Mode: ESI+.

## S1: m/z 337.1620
High (> 50 %): 337.1618 [C16H26NaO6+ precursor]. Mid (10–50 %): 93.0699 [C7H9+]; 203.0524 [C6H12NaO6+]. Low (≤ 10 %): 128.8459; 176.0631.
Call: Ion C16H26NaO6+, likely [M+Na]+ of C16H26O6; structure open. Observed at 220 s.
Chance of each structure for C16H26O6 [M+Na]+: Carveol glucoside, C=C(C)C1CC=C(C)C(OC2OC(CO)C(O)C(O)C2O)C1: 38%; C=C1CCC(=C(C)C)C(OC2OC(CO)C(O)C(O)C2O)C1: 4%; not listed: 58%

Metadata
Source given for the study: environmental samples
Acquired on: Q Exactive
Preparation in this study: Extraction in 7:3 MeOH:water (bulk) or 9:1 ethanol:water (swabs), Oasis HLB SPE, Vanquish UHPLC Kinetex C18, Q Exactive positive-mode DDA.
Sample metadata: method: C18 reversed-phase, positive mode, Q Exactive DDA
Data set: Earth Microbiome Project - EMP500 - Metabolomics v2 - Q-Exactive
